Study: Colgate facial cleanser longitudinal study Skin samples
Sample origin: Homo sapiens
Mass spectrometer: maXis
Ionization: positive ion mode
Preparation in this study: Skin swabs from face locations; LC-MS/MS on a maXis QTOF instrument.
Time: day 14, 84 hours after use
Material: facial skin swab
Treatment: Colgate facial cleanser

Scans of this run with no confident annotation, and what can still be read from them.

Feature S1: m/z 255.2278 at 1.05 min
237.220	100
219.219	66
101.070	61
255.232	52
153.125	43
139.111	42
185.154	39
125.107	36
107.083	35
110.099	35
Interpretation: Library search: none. No confident formula.

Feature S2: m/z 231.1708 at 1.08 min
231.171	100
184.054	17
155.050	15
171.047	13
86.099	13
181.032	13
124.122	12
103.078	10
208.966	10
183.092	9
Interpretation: Best ion formula, uncertain: C11H23N2O3+. A better scan would help confirm this.

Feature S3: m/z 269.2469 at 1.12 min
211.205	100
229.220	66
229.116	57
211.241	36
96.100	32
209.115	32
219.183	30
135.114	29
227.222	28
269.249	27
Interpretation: Best ion formula, uncertain: C17H33O2+. Some main peaks are unassigned, so the spectrum may be mixed.

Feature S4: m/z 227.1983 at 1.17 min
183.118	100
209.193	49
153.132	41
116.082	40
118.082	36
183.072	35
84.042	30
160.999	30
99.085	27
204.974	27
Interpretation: The ion is C14H27O2+. A better scan would help confirm this. Some main peaks are unassigned, so the spectrum may be mixed.

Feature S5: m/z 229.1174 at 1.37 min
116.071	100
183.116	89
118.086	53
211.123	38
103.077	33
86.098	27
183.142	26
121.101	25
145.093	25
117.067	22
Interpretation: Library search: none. No confident formula. Small ions: 118.086 C5H12NO2+, 116.071 C5H10NO2+.

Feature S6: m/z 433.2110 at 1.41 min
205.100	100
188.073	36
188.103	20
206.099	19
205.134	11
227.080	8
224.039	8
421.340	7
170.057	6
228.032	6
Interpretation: Likely formula C21H28N4O6 ([M+H]+, ion C21H29N4O6+). A better scan would help confirm this.
Peak assignments: 188.103 = C7H14N3O3+; 205.100 = C16H13+; 205.134 = C12H17N2O+; 227.080 = C13H11N2O2+

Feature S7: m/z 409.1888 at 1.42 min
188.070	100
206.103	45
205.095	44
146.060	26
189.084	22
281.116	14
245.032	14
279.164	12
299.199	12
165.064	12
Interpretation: Best ion formula, uncertain: C22H25N4O4+. A better scan would help confirm this.
Peak assignments: 146.060 = C9H8NO+; 165.064 = C8H9N2O2+; 188.070 = C11H10NO2+; 281.116 = C18H17O3+

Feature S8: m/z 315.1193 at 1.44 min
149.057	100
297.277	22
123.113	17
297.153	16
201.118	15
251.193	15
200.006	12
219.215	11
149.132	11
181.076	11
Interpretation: Best ion formula, uncertain: C18H19O5+. A better scan would help confirm this. Some main peaks are unassigned, so the spectrum may be mixed.

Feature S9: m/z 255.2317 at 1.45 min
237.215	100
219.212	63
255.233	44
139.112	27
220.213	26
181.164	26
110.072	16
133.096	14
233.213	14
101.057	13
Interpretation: The ion is C16H31O2+. Some main peaks are unassigned, so the spectrum may be mixed.

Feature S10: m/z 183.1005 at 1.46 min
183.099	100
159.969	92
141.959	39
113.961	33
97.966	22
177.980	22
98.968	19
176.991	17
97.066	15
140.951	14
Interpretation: Likely inorganic or metal-containing ion.

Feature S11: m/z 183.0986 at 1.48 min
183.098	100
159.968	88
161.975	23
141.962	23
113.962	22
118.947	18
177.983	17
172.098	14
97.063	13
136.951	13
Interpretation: Likely inorganic or metal-containing ion.

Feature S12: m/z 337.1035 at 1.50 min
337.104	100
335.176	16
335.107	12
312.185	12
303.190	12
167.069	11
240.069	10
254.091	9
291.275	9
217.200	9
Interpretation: Best ion formula, uncertain: C18H18NaO5+. This ion alone may not settle the call.

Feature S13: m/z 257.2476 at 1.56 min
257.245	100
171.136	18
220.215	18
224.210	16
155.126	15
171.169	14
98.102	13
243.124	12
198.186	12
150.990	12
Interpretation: Best ion formula, uncertain: C16H33O2+.

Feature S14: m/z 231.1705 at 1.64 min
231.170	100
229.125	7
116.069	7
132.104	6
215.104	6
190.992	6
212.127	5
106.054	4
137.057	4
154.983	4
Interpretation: Best ion formula, uncertain: C11H23N2O3+. A better scan would help confirm this.

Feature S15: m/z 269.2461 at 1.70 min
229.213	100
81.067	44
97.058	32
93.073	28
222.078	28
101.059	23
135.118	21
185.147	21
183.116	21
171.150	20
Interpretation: Best ion formula, uncertain: C17H33O2+. A better scan would help confirm this. Some main peaks are unassigned, so the spectrum may be mixed.

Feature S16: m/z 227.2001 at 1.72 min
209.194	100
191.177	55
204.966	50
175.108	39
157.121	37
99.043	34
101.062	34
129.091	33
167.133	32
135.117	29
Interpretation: Likely formula C14H26O2 ([M+H]+, ion C14H27O2+). Some main peaks are unassigned, so the spectrum may be mixed.

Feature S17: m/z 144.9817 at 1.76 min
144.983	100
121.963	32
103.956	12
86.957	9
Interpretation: Best ion formula, uncertain: C5H2N2NaS+. A better scan would help confirm this.

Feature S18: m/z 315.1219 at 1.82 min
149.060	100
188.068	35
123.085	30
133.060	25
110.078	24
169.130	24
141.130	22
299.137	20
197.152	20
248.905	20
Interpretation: Best ion formula, uncertain: C18H19O5+. A better scan would help confirm this.

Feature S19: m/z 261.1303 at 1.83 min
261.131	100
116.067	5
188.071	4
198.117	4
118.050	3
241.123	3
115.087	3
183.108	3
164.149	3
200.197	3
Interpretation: Best ion formula, uncertain: C10H22NaO6+. This ion alone may not settle the call.

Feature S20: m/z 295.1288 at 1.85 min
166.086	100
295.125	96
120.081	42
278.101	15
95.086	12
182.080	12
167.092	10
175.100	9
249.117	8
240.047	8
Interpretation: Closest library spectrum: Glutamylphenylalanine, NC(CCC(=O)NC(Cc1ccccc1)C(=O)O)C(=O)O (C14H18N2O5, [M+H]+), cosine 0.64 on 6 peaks; too weak to name it. Tentative formulas, best first: C14H19N2O5+, score 0.86. Assuming C14H19N2O5+: peaks explained: 278.101 C14H16NO5+, 182.080 C9H12NO3+, 167.092 C6H15O5+, 166.086 C9H12NO2+, 120.081 C8H10N+, 95.086 C7H11+. Precursor loses NH3 to 278.101, C5H7NO3 to 166.086.

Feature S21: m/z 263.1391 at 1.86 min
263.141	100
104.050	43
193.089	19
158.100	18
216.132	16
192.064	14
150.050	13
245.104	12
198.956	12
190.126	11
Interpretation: Best ion formula, uncertain: C14H19N2O3+. A better scan would help confirm this.
Peak assignments: 104.050 = C7H6N+; 192.064 = C10H10NO3+ (C4H9N lost); 263.141 = precursor

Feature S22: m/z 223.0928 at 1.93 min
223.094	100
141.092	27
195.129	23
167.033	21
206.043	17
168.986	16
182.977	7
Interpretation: Best ion formula, uncertain: C10H16NaO4+. A better scan would help confirm this.

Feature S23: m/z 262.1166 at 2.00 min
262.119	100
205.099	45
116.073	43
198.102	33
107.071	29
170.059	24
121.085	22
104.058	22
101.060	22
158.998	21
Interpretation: Best ion formula, uncertain: C13H16N3O3+. A better scan would help confirm this.

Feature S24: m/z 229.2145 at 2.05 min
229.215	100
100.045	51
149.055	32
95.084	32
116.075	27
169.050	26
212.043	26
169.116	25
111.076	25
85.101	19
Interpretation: Best ion formula, uncertain: C14H29O2+. A better scan would help confirm this.

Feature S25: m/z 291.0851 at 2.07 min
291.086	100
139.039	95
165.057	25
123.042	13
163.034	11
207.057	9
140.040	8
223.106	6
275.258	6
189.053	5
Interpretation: Likely formula C15H14O6 ([M+H]+, ion C15H15O6+).
Peak assignments: 139.039 = C7H7O3+; 189.053 = C11H9O3+; 291.086 = precursor
Chance of each structure for C15H14O6 [M+H]+: epicatechin, Oc1cc(O)c2c(c1)OC(c1ccc(O)c(O)c1)C(O)C2, p=0.21; O=C(O)C=CC1=CCOC2Cc3c(O)cc(O)cc3OC12, p=0.06; O=C1C=CC(C2Oc3cc(O)cc(O)c3CC2O)CC1=O, p=0.05; 2-(3,4-dihydroxyphenyl)-3,4-dihydro-2H-chromene-3,6,7-triol, Oc1ccc(C2Oc3cc(O)c(O)cc3CC2O)cc1O, p=0.03; something else, p=0.65

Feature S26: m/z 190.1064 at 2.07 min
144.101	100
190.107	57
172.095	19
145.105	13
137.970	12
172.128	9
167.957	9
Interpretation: The ion is C8H16NO4+. Likely class: Carboxylic acids and derivatives. A better scan would help confirm this.
Peak assignments: 144.101 = C7H14NO2+ (CH2O2 lost); 190.107 = precursor

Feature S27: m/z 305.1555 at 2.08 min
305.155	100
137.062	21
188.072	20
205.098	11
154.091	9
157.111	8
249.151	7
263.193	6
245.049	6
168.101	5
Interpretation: Best ion formula, uncertain: C12H26NaO7+. This ion alone may not settle the call.

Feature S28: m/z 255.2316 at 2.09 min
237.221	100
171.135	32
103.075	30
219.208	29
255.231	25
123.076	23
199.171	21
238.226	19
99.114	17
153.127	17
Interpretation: A weak lead: FA 16:1, C16H30O2, [M+H]+.

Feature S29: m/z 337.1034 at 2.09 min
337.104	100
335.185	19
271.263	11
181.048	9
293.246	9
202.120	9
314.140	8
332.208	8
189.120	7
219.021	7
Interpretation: Best ion formula, uncertain: C18H18NaO5+. This ion alone may not settle the call.

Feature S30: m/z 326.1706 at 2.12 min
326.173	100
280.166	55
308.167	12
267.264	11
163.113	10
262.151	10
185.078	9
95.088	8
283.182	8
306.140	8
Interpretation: Best ion formula, uncertain: C15H24N3O5+. A better scan would help confirm this.

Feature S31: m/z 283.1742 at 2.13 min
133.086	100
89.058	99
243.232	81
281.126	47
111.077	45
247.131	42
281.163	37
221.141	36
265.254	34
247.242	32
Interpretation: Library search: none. No confident formula. Small ions: 89.058 C4H9O2+.

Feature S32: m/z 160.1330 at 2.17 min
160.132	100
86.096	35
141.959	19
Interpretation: Best ion formula, uncertain: C8H18NO2+.
Peak assignments: 86.096 = C5H12N+ (C3H6O2 lost); 160.132 = precursor

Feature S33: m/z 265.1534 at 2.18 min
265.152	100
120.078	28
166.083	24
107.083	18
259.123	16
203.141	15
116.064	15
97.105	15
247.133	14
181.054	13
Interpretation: Best ion formula, uncertain: C14H21N2O3+. A better scan would help confirm this.

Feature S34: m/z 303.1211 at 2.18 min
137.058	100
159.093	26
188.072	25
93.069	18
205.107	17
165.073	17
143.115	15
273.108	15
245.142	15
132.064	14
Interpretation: The ion is C17H19O5+. A better scan would help confirm this. Some main peaks are unassigned, so the spectrum may be mixed.
